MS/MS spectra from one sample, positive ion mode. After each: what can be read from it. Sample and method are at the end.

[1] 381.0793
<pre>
peak 131.017 0.029
peak 143.020 0.059
peak 155.021 0.049
peak 161.029 0.091
peak 162.028 0.023
peak 173.029 0.096 (C3H9O8+)
peak 185.027 0.024
peak 191.040 0.055
peak 192.046 0.050
peak 200.045 0.088 (C10H9NaO3+•)
peak 201.017 0.044 (C9H6NaO4+)
peak 201.051 0.083 (C10H10NaO3+)
peak 203.008 0.032
peak 203.053 0.836 (C6H12NaO6+)
peak 204.053 0.032
peak 205.069 0.134
peak 209.047 0.030
peak 219.028 0.080 (C11H7O5+)
peak 221.051 0.026
peak 239.048 0.025
peak 265.073 0.032
peak 381.079 1.000 (C15H18NaO10+ precursor)
</pre>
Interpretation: Ion formula probably C15H18NaO10+. A better scan would help confirm this. Retention time: 0.2 min.

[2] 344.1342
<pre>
peak 107.048 0.164
peak 112.040 0.099 (C5H6NO2+)
peak 123.043 0.520 (C7H7O2+)
peak 127.038 0.131 (C6H7O3+)
peak 136.076 0.584 (C8H10NO+)
peak 144.064 0.145 (C6H10NO3+)
peak 147.044 0.335 (C9H7O2+)
peak 148.075 0.739 (C9H10NO+)
peak 156.066 0.094 (C7H10NO3+)
peak 160.075 0.098 (C10H10NO+)
peak 161.068 0.194
peak 165.055 0.680 (C9H9O3+)
peak 178.087 0.160
peak 182.081 0.111 (C9H12NO3+)
peak 194.080 0.215 (C10H12NO3+)
peak 262.107 0.190 (C14H16NO4+ (loss of CH6O4))
peak 280.118 1.000 (C14H18NO5+ (loss of CH2O2 + H2O))
peak 281.120 0.137
peak 306.116 0.134 (C12H20NO8+ (loss of C3H2))
peak 308.112 0.578 (C15H18NO6+ (loss of 2 H2O))
peak 309.116 0.094
peak 326.123 0.462 (C15H20NO7+ (loss of H2O))
</pre>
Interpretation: Likely N-Fructosyl tyrosine, O=C(O)C(Cc1ccc(O)cc1)NCC1(O)OC(CO)C(O)C1O or a close isomer (C15H21NO8, [M+H]+). Class: Carboxylic acids and derivatives. Retention time: 0.4 min.
Structure candidates for C15H21NO8 [M+H]+, most likely first: N-(1-deoxy-fructopyranos-1-yl)-tyrosine betaine, O=C(O)C(Cc1ccc(O)cc1)NCC1(O)OCC(O)C(O)C1O (0.16); N-Fructosyl tyrosine, O=C(O)C(Cc1ccc(O)cc1)NCC1(O)OC(CO)C(O)C1O (0.16); O=C(O)C(Cc1ccc(O)cc1)NCC(=O)C(O)C(O)C(O)CO (0.04); other (0.64)

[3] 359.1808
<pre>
peak 122.061 0.066
peak 127.037 0.147
peak 134.096 1.000 (C9H12N+)
peak 135.101 0.090
peak 136.113 0.051
peak 145.048 0.052
peak 150.090 0.076 (C9H12NO+)
peak 161.108 0.072
peak 162.091 0.179 (C10H12NO+)
peak 179.117 0.048 (C10H15N2O+)
peak 198.111 0.073
peak 214.107 0.073 (C10H16NO4+)
peak 216.123 0.103 (C10H18NO4+)
peak 257.131 0.144
peak 275.136 0.117
peak 287.137 0.073 (C16H19N2O3+ (loss of H8O4))
peak 305.146 0.247
peak 306.149 0.068
peak 323.161 0.410 (C16H23N2O5+ (loss of 2 H2O))
peak 324.161 0.082
peak 341.170 0.108 (C16H25N2O6+ (loss of H2O))
peak 359.177 0.065 (C16H27N2O7+ precursor)
</pre>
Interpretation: Ion C16H27N2O7+, likely [M+H]+ of C16H26N2O7; structure open. Retention time: 0.5 min.
Structure candidates for C16H26N2O7 [M+H]+, most likely first: O=Cc1ccc(CO)n1CCCCNCC(=O)C(O)C(O)C(O)CO (in silico) (0.15); other (0.85)

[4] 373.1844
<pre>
peak 219.055 0.031
peak 227.123 0.032
peak 285.129 0.034
peak 355.174 0.040 (C17H24N4NaO3+ (loss of H2O))
peak 357.151 0.096 (C16H22N4NaO4+ (loss of CH4))
peak 371.170 0.071
peak 373.183 1.000 (C17H26N4NaO4+ precursor)
</pre>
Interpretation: Tentatively phenylalanylglycyllysine, NCCCCC(NC(=O)CNC(=O)C(N)Cc1ccccc1)C(=O)O or a related isomer (C17H26N4O4, [M+Na]+). Class: Polypeptides. This ion alone may not settle the call. Retention time: 0.7 min.

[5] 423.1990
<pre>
peak 192.070 0.026
peak 223.094 1.000 (C10H16NaO4+)
peak 224.097 0.103
peak 225.109 0.222 (C10H18NaO4+)
peak 227.124 0.107 (C10H20NaO4+)
peak 241.106 0.035
</pre>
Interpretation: Ion formula probably C20H32NaO8+. Retention time: 1.1 min.

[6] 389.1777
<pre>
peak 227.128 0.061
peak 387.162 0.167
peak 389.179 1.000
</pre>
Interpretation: Ion formula probably C16H30NaO9+. A better scan would help confirm this. Retention time: 2.8 min.

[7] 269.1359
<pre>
peak 105.071 0.014
peak 107.088 0.012
peak 109.104 0.030
peak 119.086 0.021 (C9H11+)
peak 123.082 0.017
peak 123.114 0.027
peak 131.085 0.012 (C10H11+)
peak 133.098 0.014
peak 145.029 0.023
peak 145.100 0.016
peak 149.058 0.030 (C7H10NaO2+)
peak 149.094 0.015
peak 151.073 0.016 (C7H12NaO2+)
peak 151.111 0.031
peak 159.117 0.018
peak 175.110 0.016
peak 177.053 0.021
peak 207.100 0.058
peak 209.115 0.296 (C10H18NaO3+ (loss of C2H4O2))
peak 210.119 0.030
peak 251.124 0.032 (C12H20NaO4+ (loss of H2O))
peak 269.135 1.000 (C12H22NaO5+ precursor)
</pre>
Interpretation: Ion formula probably C12H22NaO5+. A better scan would help confirm this. Retention time: 3.6 min.

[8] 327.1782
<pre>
peak 107.047 0.047 (C5H8NaO+)
peak 107.084 0.052
peak 109.067 0.028
peak 118.085 0.133
peak 119.085 0.033
peak 123.042 0.030
peak 123.081 0.023
peak 124.078 0.024
peak 135.121 0.031
peak 137.096 0.037
peak 139.038 0.022
peak 149.095 0.034
peak 151.075 0.039
peak 165.054 0.026
peak 165.093 0.023
peak 267.062 0.032
peak 267.097 0.033
peak 267.157 1.000 (C13H24NaO4+ (loss of C2H4O2))
peak 268.161 0.134
peak 269.158 0.024
peak 325.158 0.086
peak 327.177 0.107 (C15H28NaO6+ precursor)
</pre>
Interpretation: Ion formula probably C15H28NaO6+. Retention time: 3.8 min.

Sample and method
Source given for the study: food metagenome
Mass spectrometer: maXis
Extract: ethanol
Material: food and beverage
Method: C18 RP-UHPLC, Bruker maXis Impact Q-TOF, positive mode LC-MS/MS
Study: Global Foodomics dataset 3500
